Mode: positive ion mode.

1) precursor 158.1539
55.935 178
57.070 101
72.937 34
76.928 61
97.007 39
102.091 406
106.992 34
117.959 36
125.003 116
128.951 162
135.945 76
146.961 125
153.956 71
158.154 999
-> Likely formula C9H19NO ([M+H]+, ion C9H20NO+). RT 3.3 min.

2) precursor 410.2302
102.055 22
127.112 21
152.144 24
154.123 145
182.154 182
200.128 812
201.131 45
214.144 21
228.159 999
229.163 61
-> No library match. Tentative formulas, best first: C17H36N3O6S+ (score 0.19, explains 100%); C25H32NO4+ (score 0.11, explains 89%). Low-mass fragments fit 154.123 C9H16NO+. RT 3.3 min.

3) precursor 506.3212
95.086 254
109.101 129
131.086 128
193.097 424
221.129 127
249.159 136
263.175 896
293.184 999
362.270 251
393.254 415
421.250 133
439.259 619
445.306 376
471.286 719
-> Best ion formula, uncertain: C27H44N3O6+. Estimated probability 0.58. RT 3.2 min.
Peak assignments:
- m/z 95.086 C7H11+
- m/z 109.101 C8H13+
- m/z 131.086 C10H11+
- m/z 193.097 C10H13N2O2+
- m/z 221.129 C12H17N2O2+
- m/z 249.159 C14H21N2O2+
- m/z 263.175 C15H23N2O2+
- m/z 362.270 C22H36NO3+
- m/z 393.254 C25H33N2O2+
- m/z 421.250 C26H33N2O3+ (loss of CH11NO3)
- m/z 439.259 C26H35N2O4+ (loss of CH9NO2)
- m/z 445.306 C26H41N2O4+ (loss of CH3NO2)
- m/z 471.286 C27H39N2O5+ (loss of H2O + NH3)

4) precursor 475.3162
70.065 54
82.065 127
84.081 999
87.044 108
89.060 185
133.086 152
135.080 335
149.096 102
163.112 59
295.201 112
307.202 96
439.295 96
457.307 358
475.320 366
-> Best ion formula, uncertain: C27H43N2O5+. Estimated probability 0.51. RT 3.2 min.
Peak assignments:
- m/z 70.065 C4H8N+
- m/z 82.065 C5H8N+
- m/z 84.081 C5H10N+
- m/z 87.044 C4H7O2+
- m/z 135.080 C9H11O+
- m/z 149.096 C10H13O+
- m/z 163.112 C11H15O+
- m/z 295.201 C16H27N2O3+
- m/z 307.202 C17H27N2O3+
- m/z 439.295 C27H39N2O3+ (loss of 2 H2O)
- m/z 457.307 C27H41N2O4+ (loss of H2O)
- m/z 475.320 C27H43N2O5+ (precursor)

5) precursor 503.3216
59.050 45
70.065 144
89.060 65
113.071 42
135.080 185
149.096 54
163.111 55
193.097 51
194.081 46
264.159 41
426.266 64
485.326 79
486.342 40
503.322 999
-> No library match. No formula scored well. Low-mass fragments fit 149.096 C10H13O+, 135.080 C9H11O+, 113.071 C5H9N2O+, 89.060 C4H9O2+, 70.065 C4H8N+, 59.050 C3H7O+. RT 3.2 min.

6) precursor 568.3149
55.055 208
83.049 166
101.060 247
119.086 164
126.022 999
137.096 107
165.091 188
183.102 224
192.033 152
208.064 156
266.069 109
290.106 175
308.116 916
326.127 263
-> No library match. Tentative formulas, best first: C26H50NO10S+ (score 0.68, explains 100%). Assuming C26H50NO10S+: assigned ions: 326.127 C12H24NO7S+, 308.116 C12H22NO6S+, 290.106 C12H20NO5S+, 266.069 C9H16NO6S+, 208.064 C7H14NO4S+, 192.033 C6H10NO4S+, 183.102 C10H15O3+, 165.091 C10H13O2+, 137.096 C9H13O+, 126.022 C2H8NO3S+, 119.086 C9H11+, 101.060 C5H9O2+, 83.049 C5H7O+, 55.055 C4H7+. RT 3.4 min.

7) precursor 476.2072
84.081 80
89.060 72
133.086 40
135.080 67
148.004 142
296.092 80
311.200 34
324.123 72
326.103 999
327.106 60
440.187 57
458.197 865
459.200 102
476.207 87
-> Best ion formula, uncertain: C23H35NNaO6S+. This ion alone may not settle the call. Estimated probability 0.84. RT 3.3 min.
Peak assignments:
- m/z 84.081 C5H10N+
- m/z 135.080 C9H11O+
- m/z 296.092 C12H19NNaO4S+
- m/z 324.123 C14H23NNaO4S+
- m/z 326.103 C13H21NNaO5S+
- m/z 458.197 C23H33NNaO5S+ (loss of H2O)
- m/z 476.207 C23H35NNaO6S+ (precursor)

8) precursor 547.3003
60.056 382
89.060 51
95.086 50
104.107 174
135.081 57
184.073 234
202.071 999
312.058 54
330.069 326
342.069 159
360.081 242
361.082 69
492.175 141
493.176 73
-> Best ion formula, uncertain: C29H43N2O8+. This ion alone may not settle the call. Estimated probability 0.77. RT 3.4 min.
Peak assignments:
- m/z 95.086 C7H11+
- m/z 104.107 C5H14NO+
- m/z 135.081 C9H11O+
- m/z 184.073 C9H12O4+•
- m/z 202.071 C8H12NO5+

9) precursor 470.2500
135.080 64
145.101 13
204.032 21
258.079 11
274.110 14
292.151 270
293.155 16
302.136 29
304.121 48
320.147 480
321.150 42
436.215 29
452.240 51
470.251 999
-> Likely formula C25H37NO6 ([M+Na]+, ion C25H37NNaO6+). Estimated probability 0.82. RT 3.3 min.
Peak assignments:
- m/z 135.080 C9H11O+
- m/z 292.151 C14H23NNaO4+
- m/z 302.136 C15H21NNaO4+
- m/z 320.147 C15H23NNaO5+
- m/z 452.240 C25H35NNaO5+ (loss of H2O)
- m/z 470.251 C25H37NNaO6+ (precursor)

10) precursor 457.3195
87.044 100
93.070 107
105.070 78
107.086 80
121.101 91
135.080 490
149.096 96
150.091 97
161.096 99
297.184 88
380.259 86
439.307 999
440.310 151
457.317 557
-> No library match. Tentative formulas, best first: C24H46N2O4P+ (score 0.28, explains 94%). Low-mass fragments fit 149.096 C10H13O+, 121.101 C9H13+, 107.086 C8H11+, 105.070 C8H9+, 93.070 C7H9+, 87.044 C4H7O2+. RT 3.2 min.

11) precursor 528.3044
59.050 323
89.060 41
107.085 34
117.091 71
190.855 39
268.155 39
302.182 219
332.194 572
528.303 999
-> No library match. No formula scored well. Low-mass fragments fit 107.085 C8H11+, 89.060 C4H9O2+, 59.050 C3H7O+. RT 3.2 min.

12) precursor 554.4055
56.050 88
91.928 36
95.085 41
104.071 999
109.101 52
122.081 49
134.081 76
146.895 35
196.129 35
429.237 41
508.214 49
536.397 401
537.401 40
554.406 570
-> Best ion formula, uncertain: C31H56NO7+. A better scan would help confirm this. Estimated probability 0.76. RT 3.4 min.
Peak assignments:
- m/z 56.050 C3H6N+
- m/z 95.085 C7H11+
- m/z 104.071 C4H10NO2+
- m/z 109.101 C8H13+
- m/z 122.081 C4H12NO3+
- m/z 134.081 C5H12NO3+
- m/z 536.397 C31H54NO6+ (loss of H2O)
- m/z 554.406 C31H56NO7+ (precursor)

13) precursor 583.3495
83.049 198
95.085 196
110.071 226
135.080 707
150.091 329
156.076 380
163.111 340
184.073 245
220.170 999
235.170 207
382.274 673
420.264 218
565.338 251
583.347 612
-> Likely formula C32H46N4O6 ([M+H]+, ion C32H47N4O6+). Estimated probability 0.78. RT 3.4 min.
Peak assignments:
- m/z 83.049 C5H7O+
- m/z 95.085 C7H11+
- m/z 110.071 C5H8N3+
- m/z 135.080 C9H11O+
- m/z 150.091 C9H12NO+
- m/z 156.076 C6H10N3O2+
- m/z 163.111 C11H15O+
- m/z 220.170 C14H22NO+
- m/z 235.170 C15H23O2+
- m/z 382.274 C25H36NO2+
- m/z 420.264 C26H34N3O2+
- m/z 565.338 C32H45N4O5+ (loss of H2O)
- m/z 583.347 C32H47N4O6+ (precursor)

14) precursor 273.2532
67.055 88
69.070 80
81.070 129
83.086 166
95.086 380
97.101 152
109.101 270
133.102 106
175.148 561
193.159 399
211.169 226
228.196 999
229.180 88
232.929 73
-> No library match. Tentative formulas, best first: C15H33N2O2+ (score 0.12, explains 63%). Mass differences fit C2H7N to 228.196. Low-mass fragments fit 97.101 C7H13+, 83.086 C6H11+, 69.070 C5H9+, 67.055 C5H7+. RT 3.3 min.

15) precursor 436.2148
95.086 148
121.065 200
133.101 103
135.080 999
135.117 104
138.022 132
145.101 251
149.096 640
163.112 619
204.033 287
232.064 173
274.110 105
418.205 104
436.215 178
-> Best ion formula, uncertain: C23H34NO5S+. Estimated probability 0.73. RT 3.4 min.
Peak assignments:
- m/z 95.086 C7H11+
- m/z 121.065 C8H9O+
- m/z 133.101 C10H13+
- m/z 135.080 C9H11O+
- m/z 135.117 C10H15+
- m/z 138.022 C3H8NO3S+
- m/z 145.101 C11H13+
- m/z 149.096 C10H13O+
- m/z 163.112 C11H15O+
- m/z 204.033 C7H10NO4S+
- m/z 232.064 C9H14NO4S+
- m/z 274.110 C12H20NO4S+
- m/z 418.205 C23H32NO4S+ (loss of H2O)
- m/z 436.215 C23H34NO5S+ (precursor)

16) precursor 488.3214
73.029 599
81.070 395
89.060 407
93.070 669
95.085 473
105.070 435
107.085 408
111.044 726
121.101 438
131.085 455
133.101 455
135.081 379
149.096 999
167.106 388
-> Best ion formula, uncertain: C25H46NO8+. Estimated probability 0.68. RT 3.3 min.
Peak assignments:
- m/z 73.029 C3H5O2+
- m/z 81.070 C6H9+
- m/z 89.060 C4H9O2+
- m/z 93.070 C7H9+
- m/z 95.085 C7H11+
- m/z 105.070 C8H9+
- m/z 107.085 C8H11+
- m/z 111.044 C6H7O2+
- m/z 121.101 C9H13+
- m/z 131.085 C10H11+
- m/z 133.101 C10H13+
- m/z 135.081 C9H11O+
- m/z 149.096 C10H13O+
- m/z 167.106 C10H15O2+

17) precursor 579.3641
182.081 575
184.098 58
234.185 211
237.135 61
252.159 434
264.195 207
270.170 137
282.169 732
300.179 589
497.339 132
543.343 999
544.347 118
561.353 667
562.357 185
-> Best ion formula, uncertain: C31H51N2O8+. Estimated probability 0.65. RT 3.2 min.
Peak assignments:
- m/z 182.081 C9H12NO3+
- m/z 184.098 C9H14NO3+
- m/z 234.185 C15H24NO+
- m/z 252.159 C14H22NO3+
- m/z 264.195 C16H26NO2+
- m/z 270.170 C14H24NO4+
- m/z 282.169 C15H24NO4+
- m/z 300.179 C15H26NO5+
- m/z 497.339 C30H45N2O4+ (loss of CH6O4)
- m/z 543.343 C31H47N2O6+ (loss of 2 H2O)
- m/z 561.353 C31H49N2O7+ (loss of H2O)

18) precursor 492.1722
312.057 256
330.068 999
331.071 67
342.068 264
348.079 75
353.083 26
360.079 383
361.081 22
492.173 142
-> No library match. No formula scored well. RT 3.4 min.

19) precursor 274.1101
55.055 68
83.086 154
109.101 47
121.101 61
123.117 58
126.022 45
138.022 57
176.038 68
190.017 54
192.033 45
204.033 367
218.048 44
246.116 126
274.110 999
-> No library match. Tentative formulas, best first: C12H20NO4S+ (score 0.58, explains 97%). The first would be C12H19NO4S as [M+H]+. Assuming C12H20NO4S+: fragments: 246.116 C11H20NO3S+, 218.048 C8H12NO4S+, 204.033 C7H10NO4S+, 192.033 C6H10NO4S+, 190.017 C6H8NO4S+, 176.038 C6H10NO3S+, 138.022 C3H8NO3S+, 126.022 C2H8NO3S+, 123.117 C9H15+, 121.101 C9H13+, 109.101 C8H13+, 83.086 C6H11+, 55.055 C4H7+. Mass differences fit CO to 246.116, C4H8 to 218.048. RT 3.4 min.

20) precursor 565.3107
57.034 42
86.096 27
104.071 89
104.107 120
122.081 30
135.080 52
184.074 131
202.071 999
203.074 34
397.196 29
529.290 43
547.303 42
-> Best ion formula, uncertain: C29H45N2O9+. Estimated probability 0.81. RT 3.3 min.
Candidates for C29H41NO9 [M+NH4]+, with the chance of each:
- CC(O)C(NC(=O)CCC(=O)OCC(=O)C1(O)CCC2C3CCC4=CC(=O)CCC4(C)C3CCC21C)C(=O)O: 17%
- none of these: 83%
Peak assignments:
- m/z 57.034 C3H5O+
- m/z 104.071 C4H10NO2+
- m/z 104.107 C5H14NO+
- m/z 135.080 C9H11O+
- m/z 184.074 C9H12O4+•
- m/z 202.071 C8H12NO5+
- m/z 529.290 C29H41N2O7+ (loss of 2 H2O)
- m/z 547.303 C29H43N2O8+ (loss of H2O)

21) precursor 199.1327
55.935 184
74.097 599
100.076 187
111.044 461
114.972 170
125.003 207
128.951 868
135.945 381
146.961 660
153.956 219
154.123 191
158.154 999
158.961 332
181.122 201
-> The ion is C11H19O3+. A better scan would help confirm this. Some main peaks are unassigned, so the spectrum may be mixed. RT 3.3 min.

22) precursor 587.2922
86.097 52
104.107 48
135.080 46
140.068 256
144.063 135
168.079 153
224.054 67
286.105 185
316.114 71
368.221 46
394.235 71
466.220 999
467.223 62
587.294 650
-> Best ion formula, uncertain: C29H44N2NaO9+. This ion alone may not settle the call. Estimated probability 0.78. RT 3.4 min.
Peak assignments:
- m/z 86.097 C5H12N+
- m/z 104.107 C5H14NO+
- m/z 135.080 C9H11O+
- m/z 140.068 C5H11NNaO2+
- m/z 144.063 C4H11NNaO3+
- m/z 168.079 C10H11NNa+
- m/z 224.054 C8H11NNaO5+
- m/z 286.105 C14H17NNaO4+
- m/z 316.114 C15H19NNaO5+
- m/z 394.235 C23H33NNaO3+
- m/z 466.220 C25H33NNaO6+
- m/z 587.294 C29H44N2NaO9+ (precursor)

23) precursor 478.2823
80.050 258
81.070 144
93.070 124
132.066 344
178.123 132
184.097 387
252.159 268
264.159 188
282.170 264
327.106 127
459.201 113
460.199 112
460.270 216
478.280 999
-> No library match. No formula scored well. Low-mass fragments fit 132.066 C5H10NO3+, 93.070 C7H9+, 81.070 C6H9+, 80.050 C5H6N+. RT 3.3 min.

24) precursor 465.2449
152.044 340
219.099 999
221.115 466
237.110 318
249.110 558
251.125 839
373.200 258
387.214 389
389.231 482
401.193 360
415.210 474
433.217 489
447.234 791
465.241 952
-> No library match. No formula scored well. Mass differences fit H2O to 447.234. RT 3.3 min.

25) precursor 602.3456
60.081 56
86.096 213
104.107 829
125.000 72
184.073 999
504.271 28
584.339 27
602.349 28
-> Likely the lipid PC 22:4;O (C30H52NO9P, [M+H]+). Estimated probability 0.76. RT 3.4 min.
Peak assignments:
- m/z 60.081 C3H10N+
- m/z 86.096 C5H12N+
- m/z 104.107 C5H14NO+
- m/z 125.000 C2H6O4P+
- m/z 184.073 C5H15NO4P+
- m/z 602.349 C30H53NO9P+ (precursor)

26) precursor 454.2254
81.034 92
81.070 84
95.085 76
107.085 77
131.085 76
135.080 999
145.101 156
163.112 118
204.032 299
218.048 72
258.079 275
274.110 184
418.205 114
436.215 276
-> Best ion formula, uncertain: C23H36NO6S+. Estimated probability 0.85. RT 3.3 min.
Peak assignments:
- m/z 81.034 C5H5O+
- m/z 81.070 C6H9+
- m/z 95.085 C7H11+
- m/z 107.085 C8H11+
- m/z 131.085 C10H11+
- m/z 135.080 C9H11O+
- m/z 145.101 C11H13+
- m/z 163.112 C11H15O+
- m/z 204.032 C7H10NO4S+
- m/z 218.048 C8H12NO4S+
- m/z 258.079 C11H16NO4S+
- m/z 274.110 C12H20NO4S+
- m/z 418.205 C23H32NO4S+ (loss of 2 H2O)
- m/z 436.215 C23H34NO5S+ (loss of H2O)

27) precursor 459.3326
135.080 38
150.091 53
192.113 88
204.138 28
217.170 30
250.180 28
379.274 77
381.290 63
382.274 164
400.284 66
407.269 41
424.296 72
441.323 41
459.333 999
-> Likely formula C26H42N4O3 ([M+H]+, ion C26H43N4O3+). Estimated probability 0.77. RT 3.3 min.
Peak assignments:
- m/z 135.080 C9H11O+
- m/z 150.091 C9H12NO+
- m/z 192.113 C10H14N3O+
- m/z 204.138 C13H18NO+
- m/z 217.170 C14H21N2+
- m/z 250.180 C15H24NO2+
- m/z 379.274 C25H35N2O+ (loss of CH8N2O2)
- m/z 381.290 C25H37N2O+ (loss of CH6N2O2)
- m/z 382.274 C25H36NO2+ (loss of CH7N3O)
- m/z 400.284 C25H38NO3+ (loss of CH5N3)
- m/z 424.296 C26H38N3O2+ (loss of H2O + NH3)
- m/z 441.323 C26H41N4O2+ (loss of H2O)
- m/z 459.333 C26H43N4O3+ (precursor)

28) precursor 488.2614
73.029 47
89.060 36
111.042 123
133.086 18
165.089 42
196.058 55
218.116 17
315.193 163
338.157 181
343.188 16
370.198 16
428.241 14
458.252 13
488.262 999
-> Likely formula C25H39NO7 ([M+Na]+, ion C25H39NNaO7+). Estimated probability 0.86. RT 3.4 min.
Peak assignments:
- m/z 73.029 C3H5O2+
- m/z 111.042 C4H8NaO2+
- m/z 165.089 C8H14NaO2+
- m/z 196.058 C7H11NNaO4+
- m/z 218.116 C11H17NNaO2+
- m/z 315.193 C18H28NaO3+
- m/z 338.157 C15H25NNaO6+
- m/z 343.188 C19H28NaO4+
- m/z 370.198 C20H29NNaO4+
- m/z 428.241 C23H35NNaO5+ (loss of C2H4O2)
- m/z 458.252 C24H37NNaO6+ (loss of CH2O)
- m/z 488.262 C25H39NNaO7+ (precursor)

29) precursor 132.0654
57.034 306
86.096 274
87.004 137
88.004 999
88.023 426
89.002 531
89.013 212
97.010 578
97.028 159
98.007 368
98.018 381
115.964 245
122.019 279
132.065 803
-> Best ion formula, uncertain: C5H10NO3+. The call may need more than this one scan. Some main peaks are unassigned, so the spectrum may be mixed. RT 3.2 min.

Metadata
Source given for the study: environmental samples
Acquired on: Q Exactive
Preparation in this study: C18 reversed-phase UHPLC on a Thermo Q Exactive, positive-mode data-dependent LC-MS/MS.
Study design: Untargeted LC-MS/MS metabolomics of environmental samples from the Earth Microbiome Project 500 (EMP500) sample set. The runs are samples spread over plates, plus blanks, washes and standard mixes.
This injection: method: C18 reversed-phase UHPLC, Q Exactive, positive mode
Data set: EMP 500 Metabolomics
Tags: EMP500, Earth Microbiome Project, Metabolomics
